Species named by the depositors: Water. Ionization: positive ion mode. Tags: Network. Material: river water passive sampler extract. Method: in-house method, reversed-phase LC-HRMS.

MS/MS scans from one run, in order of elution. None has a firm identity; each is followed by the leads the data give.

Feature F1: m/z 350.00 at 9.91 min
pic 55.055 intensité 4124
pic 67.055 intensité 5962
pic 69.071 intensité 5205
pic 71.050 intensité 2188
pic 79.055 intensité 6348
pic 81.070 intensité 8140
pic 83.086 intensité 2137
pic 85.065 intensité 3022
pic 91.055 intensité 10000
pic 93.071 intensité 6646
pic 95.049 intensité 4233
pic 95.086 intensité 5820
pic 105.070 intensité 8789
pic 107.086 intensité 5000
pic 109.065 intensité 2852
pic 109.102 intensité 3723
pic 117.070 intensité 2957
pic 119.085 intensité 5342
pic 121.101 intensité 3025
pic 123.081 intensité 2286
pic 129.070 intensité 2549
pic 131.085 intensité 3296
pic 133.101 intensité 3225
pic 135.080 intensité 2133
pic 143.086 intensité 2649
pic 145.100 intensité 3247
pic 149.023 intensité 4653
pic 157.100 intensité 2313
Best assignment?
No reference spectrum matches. No confident formula. Small ions: 143.086 C11H11+, 119.085 C9H11+, 117.070 C9H9+, 109.102 C8H13+, 109.065 C7H9O+, 107.086 C8H11+, 95.049 C6H7O+, 85.065 C5H9O+, 83.086 C6H11+, 81.070 C6H9+.

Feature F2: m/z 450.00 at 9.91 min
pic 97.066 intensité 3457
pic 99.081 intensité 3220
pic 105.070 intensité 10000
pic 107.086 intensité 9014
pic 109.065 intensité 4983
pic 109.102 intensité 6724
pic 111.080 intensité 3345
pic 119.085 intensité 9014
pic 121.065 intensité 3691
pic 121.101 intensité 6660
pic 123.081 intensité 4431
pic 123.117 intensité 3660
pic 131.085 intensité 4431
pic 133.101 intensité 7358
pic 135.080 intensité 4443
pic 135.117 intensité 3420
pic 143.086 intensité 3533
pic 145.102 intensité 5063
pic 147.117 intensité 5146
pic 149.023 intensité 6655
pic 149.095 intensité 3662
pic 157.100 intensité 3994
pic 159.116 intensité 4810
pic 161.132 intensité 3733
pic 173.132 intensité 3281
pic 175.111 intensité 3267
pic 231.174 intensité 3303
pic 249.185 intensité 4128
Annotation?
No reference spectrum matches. No confident formula. Small ions: 173.132 C13H17+, 147.117 C11H15+, 143.086 C11H11+, 123.117 C9H15+, 119.085 C9H11+, 111.080 C7H11O+, 109.102 C8H13+, 109.065 C7H9O+, 107.086 C8H11+.

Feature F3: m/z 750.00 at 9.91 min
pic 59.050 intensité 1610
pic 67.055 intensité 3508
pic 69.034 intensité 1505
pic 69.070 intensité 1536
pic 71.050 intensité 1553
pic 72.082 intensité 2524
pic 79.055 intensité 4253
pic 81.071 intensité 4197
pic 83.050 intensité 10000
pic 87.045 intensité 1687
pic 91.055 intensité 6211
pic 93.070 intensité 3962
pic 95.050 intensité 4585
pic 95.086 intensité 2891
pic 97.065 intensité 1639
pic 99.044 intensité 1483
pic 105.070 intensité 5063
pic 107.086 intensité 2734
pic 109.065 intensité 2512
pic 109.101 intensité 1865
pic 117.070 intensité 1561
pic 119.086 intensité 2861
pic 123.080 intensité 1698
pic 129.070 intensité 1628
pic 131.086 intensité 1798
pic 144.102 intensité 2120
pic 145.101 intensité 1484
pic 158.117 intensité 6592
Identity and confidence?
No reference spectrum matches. No confident formula. Small ions: 158.117 C8H16NO2+, 144.102 C7H14NO2+, 117.070 C9H9+, 109.101 C8H13+, 109.065 C7H9O+, 107.086 C8H11+, 105.070 C8H9+, 99.044 C5H7O2+, 97.065 C6H9O+, 95.086 C7H11+, 93.070 C7H9+, 91.055 C7H7+, 69.070 C5H9+, 67.055 C5H7+. Often a marker: 91.055 (benzyl or tropylium); isomers are possible.
